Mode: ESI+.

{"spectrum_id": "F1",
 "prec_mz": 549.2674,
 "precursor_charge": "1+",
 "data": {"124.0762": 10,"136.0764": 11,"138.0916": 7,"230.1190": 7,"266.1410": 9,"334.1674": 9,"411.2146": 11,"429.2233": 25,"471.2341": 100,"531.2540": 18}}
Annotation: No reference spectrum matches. Formula: undetermined. Low-mass fragments fit 138.0916 C8H12NO+, 124.0762 C7H10NO+. tR 2.1 min.

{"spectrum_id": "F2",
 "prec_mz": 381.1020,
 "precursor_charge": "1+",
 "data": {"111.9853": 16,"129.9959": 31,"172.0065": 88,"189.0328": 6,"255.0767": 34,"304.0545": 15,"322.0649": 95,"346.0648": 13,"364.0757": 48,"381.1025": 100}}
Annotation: Ion formula probably C19H17N4O3S+. tR 2.3 min.
Assigned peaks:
  381.1025: C19H17N4O3S+ precursor
  364.0757: C19H14N3O3S+
  346.0648: C19H12N3O2S+
  322.0649: C17H12N3O2S+
  304.0545: C17H10N3OS+
  255.0767: C14H11N2O3+
  172.0065: C6H6NO3S+
  129.9959: C4H4NO2S+
  111.9853: C4H2NOS+

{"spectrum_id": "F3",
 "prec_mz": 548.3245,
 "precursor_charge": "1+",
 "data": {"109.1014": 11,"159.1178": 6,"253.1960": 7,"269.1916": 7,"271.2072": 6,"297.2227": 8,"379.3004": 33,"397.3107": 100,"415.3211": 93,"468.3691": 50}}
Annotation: The ion is C27H50NO8S+. tR 3.7 min.

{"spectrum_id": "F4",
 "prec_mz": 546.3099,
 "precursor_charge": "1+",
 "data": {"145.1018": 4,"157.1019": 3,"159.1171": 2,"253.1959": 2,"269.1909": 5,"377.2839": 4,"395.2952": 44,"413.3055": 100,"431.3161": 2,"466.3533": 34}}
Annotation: Ion formula probably C27H48NO8S+. tR 4.6 min.

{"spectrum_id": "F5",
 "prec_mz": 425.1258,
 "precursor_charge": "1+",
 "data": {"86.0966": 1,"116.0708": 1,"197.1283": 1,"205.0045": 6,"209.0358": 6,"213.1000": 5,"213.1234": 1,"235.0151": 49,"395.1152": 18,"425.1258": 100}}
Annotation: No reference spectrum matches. Ranked ion formulas (unconfirmed): C19H22N4NaO4S+ 0.21. Losses from the precursor: CH2O to 395.1152. tR 2.2 min.

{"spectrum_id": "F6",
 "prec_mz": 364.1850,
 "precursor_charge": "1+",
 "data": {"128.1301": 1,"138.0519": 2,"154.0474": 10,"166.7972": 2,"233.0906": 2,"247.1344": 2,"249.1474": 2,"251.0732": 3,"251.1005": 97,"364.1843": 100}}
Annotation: Ion formula probably C16H27N3NaO5+. tR 2.2 min.
Assigned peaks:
  364.1843: C16H27N3NaO5+ precursor
  251.1005: C10H16N2NaO4+
  154.0474: C5H9NNaO3+

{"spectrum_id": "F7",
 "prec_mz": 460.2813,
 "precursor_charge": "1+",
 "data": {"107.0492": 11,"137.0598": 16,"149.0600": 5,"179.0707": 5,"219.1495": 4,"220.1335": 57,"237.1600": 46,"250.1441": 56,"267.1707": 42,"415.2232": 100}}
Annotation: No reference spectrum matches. Ranked ion formulas (unconfirmed): C25H38N3O5+ 0.74. The first would be C25H37N3O5 as [M+H]+. Assuming C25H38N3O5+: peaks explained: 415.2232 C23H31N2O5+, 267.1707 C14H23N2O3+, 250.1441 C14H20NO3+, 237.1600 C13H21N2O2+, 220.1335 C13H18NO2+, 219.1495 C13H19N2O+, 179.0707 C10H11O3+, 149.0600 C9H9O2+, 137.0598 C8H9O2+, 107.0492 C7H7O+. Losses from the precursor: C2H7N to 415.2232. tR 2.6 min.

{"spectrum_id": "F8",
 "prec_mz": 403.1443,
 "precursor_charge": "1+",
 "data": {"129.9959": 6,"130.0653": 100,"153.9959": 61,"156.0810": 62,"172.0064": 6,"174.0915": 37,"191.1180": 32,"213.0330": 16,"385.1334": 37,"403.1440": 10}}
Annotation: Ion formula probably C19H23N4O4S+. tR 2.1 min.
Assigned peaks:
  403.1440: C19H23N4O4S+ precursor
  385.1334: C19H21N4O3S+
  191.1180: C11H15N2O+
  174.0915: C11H12NO+
  172.0064: C6H6NO3S+
  156.0810: C11H10N+
  153.9959: C6H4NO2S+
  130.0653: C9H8N+
  129.9959: C4H4NO2S+

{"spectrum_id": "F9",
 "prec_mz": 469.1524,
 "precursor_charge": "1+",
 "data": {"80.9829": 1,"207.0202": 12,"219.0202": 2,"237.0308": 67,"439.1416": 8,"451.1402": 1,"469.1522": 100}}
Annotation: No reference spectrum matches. Ranked ion formulas (unconfirmed): C16H30NaO14+ 0.26; C21H26N4NaO5S+ 0.19. Losses from the precursor: CH2O to 439.1416. tR 2.3 min.

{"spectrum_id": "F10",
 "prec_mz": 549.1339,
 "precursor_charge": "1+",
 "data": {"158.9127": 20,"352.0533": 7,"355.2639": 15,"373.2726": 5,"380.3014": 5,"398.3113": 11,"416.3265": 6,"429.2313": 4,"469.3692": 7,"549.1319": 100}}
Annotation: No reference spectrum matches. Formula: undetermined. tR 3.6 min.

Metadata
Organism: Mus musculus
Instrument: Q Exactive
Method: LC-MS/MS positive mode, Q Exactive, C18
Material: feces
Extract: 50% methanol in water
Project: Sex differences in HCC mouse fecal
Tags: bile acids, cholestasis, sex differences, fecal
Accession: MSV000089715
